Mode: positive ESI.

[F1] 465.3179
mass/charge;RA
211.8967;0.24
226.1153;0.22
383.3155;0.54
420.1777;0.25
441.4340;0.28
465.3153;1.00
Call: Ion formula probably C25H46NaO6+. A better scan would help confirm this. tR 385 s. Collision energy 30.

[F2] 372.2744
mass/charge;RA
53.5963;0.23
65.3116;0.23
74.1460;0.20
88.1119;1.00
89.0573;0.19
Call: Ion formula probably C20H38NO5+. A better scan would help confirm this. Estimated probability 0.85. The spectrum may be mixed. tR 373 s. Collision energy 30.
Peak formulas, by exact mass: 88.1119 = C5H14N+

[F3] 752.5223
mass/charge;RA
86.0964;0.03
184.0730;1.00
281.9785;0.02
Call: Composition C42H75NO8P+; not identified further. Likely class: Glycerophospholipids. Estimated probability 0.97. tR 399 s. Collision energy 30.
Peak formulas, by exact mass: 184.0730 = C5H15NO4P+

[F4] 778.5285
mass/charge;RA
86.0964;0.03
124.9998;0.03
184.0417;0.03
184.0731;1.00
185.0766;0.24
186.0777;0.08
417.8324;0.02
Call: Likely the lipid PC 36:7 (C44H74NO8P, [M+H]+). What was isolated is the M+2 isotope of that ion. Estimated probability 0.83. tR 376 s. Collision energy 30.

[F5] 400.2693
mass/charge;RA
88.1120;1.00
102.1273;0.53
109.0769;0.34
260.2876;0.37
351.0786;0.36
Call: Ion formula probably C21H38NO6+. Estimated probability 0.54. The spectrum may be mixed. tR 385 s. Collision energy 30.
Peak formulas, by exact mass: 88.1120 = C5H14N+; 102.1273 = C6H16N+

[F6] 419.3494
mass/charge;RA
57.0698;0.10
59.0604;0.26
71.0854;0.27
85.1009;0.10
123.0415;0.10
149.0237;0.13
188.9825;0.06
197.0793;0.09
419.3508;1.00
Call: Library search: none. Formula: undetermined. Low-mass fragments fit 85.1009 C6H13+, 71.0854 C5H11+, 59.0604 C2H7N2+, 57.0698 C4H9+. The spectrum may be mixed. tR 376 s. Collision energy 30.

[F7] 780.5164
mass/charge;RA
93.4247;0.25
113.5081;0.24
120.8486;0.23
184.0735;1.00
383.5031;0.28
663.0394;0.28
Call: Likely the lipid PS O-37:6 (C43H74NO9P, [M+H]+). Some main peaks are unassigned, so the spectrum may be mixed. tR 397 s. Collision energy 30.

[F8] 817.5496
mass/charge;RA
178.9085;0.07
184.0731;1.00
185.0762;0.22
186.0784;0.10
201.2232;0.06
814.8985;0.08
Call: Ion formula probably C46H78N2O8P+. Another ion of the same compound would help confirm this. Estimated probability 0.80. tR 397 s. Collision energy 30.
Peak formulas, by exact mass: 184.0731 = C5H15NO4P+

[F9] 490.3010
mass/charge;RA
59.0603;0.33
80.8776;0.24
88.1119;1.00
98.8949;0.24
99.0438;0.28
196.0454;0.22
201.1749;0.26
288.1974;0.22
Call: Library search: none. Formula: undetermined. Low-mass fragments fit 99.0438 C5H7O2+, 88.1119 C5H14N+, 59.0603 C2H7N2+. The spectrum may be mixed. tR 382 s. Collision energy 30.

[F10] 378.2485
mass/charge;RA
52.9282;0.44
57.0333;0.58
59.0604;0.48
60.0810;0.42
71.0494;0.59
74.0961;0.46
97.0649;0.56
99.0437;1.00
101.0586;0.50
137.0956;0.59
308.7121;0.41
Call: Ion formula probably C18H36NO7+. Estimated probability 0.68. The spectrum may be mixed. tR 382 s. Collision energy 30.
Peak formulas, by exact mass: 57.0333 = C3H5O+; 60.0810 = C3H10N+; 71.0494 = C4H7O+; 74.0961 = C4H12N+; 97.0649 = C6H9O+; 99.0437 = C5H7O2+; 101.0586 = C5H9O2+; 137.0956 = C9H13O+

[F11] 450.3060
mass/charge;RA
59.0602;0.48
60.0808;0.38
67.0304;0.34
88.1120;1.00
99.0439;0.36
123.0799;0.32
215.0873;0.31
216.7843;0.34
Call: Ion formula probably C22H44NO8+. Another ion of the same compound would help confirm this. Estimated probability 0.60. The spectrum may be mixed. tR 383 s. Collision energy 30.
Peak formulas, by exact mass: 60.0808 = C3H10N+; 88.1120 = C5H14N+; 99.0439 = C5H7O2+; 123.0799 = C8H11O+

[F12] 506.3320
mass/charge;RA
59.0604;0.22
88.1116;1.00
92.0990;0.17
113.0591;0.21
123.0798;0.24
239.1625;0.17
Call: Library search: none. Formula: undetermined. Low-mass fragments fit 123.0798 C8H11O+, 113.0591 C6H9O2+, 88.1116 C5H14N+, 59.0604 C2H7N2+. The spectrum may be mixed. tR 382 s. Collision energy 30.

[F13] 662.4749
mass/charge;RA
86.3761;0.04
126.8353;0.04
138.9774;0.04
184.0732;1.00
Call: Ion C35H69NO8P+, likely [M+H]+ of C35H68NO8P; structure open. Estimated probability 0.76. tR 373 s. Collision energy 30.
Peak formulas, by exact mass: 184.0732 = C5H15NO4P+

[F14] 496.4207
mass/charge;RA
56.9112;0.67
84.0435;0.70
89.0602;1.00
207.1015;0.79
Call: Ion formula probably C26H58NO7+. A better scan would help confirm this. Estimated probability 0.70. tR 395 s. Collision energy 30.

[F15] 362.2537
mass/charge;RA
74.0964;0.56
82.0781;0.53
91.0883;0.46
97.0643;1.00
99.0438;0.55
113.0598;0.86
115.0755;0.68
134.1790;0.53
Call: Ion formula probably C18H36NO6+. A better scan would help confirm this. Estimated probability 0.88. The spectrum may be mixed. tR 375 s. Collision energy 30.
Peak formulas, by exact mass: 74.0964 = C4H12N+; 97.0643 = C6H9O+; 99.0438 = C5H7O2+; 113.0598 = C6H9O2+; 115.0755 = C6H11O2+

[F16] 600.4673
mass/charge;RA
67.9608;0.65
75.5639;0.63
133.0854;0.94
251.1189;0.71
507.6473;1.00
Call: Ion formula probably C30H66NO10+. Some main peaks are unassigned, so the spectrum may be mixed. tR 396 s. Collision energy 30.

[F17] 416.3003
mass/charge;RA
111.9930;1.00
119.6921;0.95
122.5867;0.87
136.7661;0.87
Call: Ion formula probably C22H42NO6+. A better scan would help confirm this. Some main peaks are unassigned, so the spectrum may be mixed. tR 392 s. Collision energy 30.

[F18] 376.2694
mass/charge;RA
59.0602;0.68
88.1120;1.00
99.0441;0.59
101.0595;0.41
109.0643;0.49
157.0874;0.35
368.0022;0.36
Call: Composition C19H38NO6+; not identified further. A better scan would help confirm this. Estimated probability 0.92. The spectrum may be mixed. tR 376 s. Collision energy 30.
Peak formulas, by exact mass: 88.1120 = C5H14N+; 99.0441 = C5H7O2+; 101.0595 = C5H9O2+; 109.0643 = C7H9O+; 157.0874 = C11H11N+•

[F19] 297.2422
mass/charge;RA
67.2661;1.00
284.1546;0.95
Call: Ion formula probably C18H33O3+. A better scan would help confirm this. Some main peaks are unassigned, so the spectrum may be mixed. tR 391 s. Collision energy 30.

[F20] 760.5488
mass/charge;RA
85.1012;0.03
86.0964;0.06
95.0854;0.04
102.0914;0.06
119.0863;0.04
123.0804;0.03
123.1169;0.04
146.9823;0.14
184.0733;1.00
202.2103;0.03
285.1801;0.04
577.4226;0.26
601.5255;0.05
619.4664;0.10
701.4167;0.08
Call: Ion formula probably C41H79NO9P+. Estimated probability 0.71. The spectrum may be mixed. tR 388 s. Collision energy 30.
Peak formulas, by exact mass: 86.0964 = C5H12N+; 102.0914 = C5H12NO+; 119.0863 = C9H11+; 184.0733 = C5H15NO4P+; 577.4226 = C31H62O7P+

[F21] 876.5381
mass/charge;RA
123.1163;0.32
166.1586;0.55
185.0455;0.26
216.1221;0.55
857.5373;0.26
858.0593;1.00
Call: Ion formula probably C46H80NNaO11P+. Another ion of the same compound would help confirm this. tR 396 s. Collision energy 30.

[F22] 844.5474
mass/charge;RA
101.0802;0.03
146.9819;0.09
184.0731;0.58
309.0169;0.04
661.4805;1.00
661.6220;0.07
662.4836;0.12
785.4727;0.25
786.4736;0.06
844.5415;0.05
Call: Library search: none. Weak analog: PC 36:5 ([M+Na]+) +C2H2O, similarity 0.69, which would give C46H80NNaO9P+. Formula: undetermined. Losses from the precursor: C3H9N to 785.4727. tR 375 s. Collision energy 30.

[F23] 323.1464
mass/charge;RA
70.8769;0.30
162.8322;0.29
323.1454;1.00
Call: Ion formula probably C15H24NaO6+. Another ion of the same compound would help confirm this. tR 376 s. Collision energy 30.

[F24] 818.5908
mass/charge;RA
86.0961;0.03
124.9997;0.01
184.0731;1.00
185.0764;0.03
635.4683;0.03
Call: Likely the lipid PC 36:2;O2 (C44H84NO10P, [M+H]+). Estimated probability 0.82. tR 375 s. Collision energy 30.
Peak formulas, by exact mass: 184.0731 = C5H15NO4P+

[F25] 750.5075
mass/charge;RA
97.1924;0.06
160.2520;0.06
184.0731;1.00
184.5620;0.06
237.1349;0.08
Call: Composition C42H73NO8P+; not identified further. A better scan would help confirm this. Estimated probability 0.91. tR 391 s. Collision energy 30.
Peak formulas, by exact mass: 184.0731 = C5H15NO4P+

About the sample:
Instrument: Thermo Orbitrap ID-X Tribrid
Sample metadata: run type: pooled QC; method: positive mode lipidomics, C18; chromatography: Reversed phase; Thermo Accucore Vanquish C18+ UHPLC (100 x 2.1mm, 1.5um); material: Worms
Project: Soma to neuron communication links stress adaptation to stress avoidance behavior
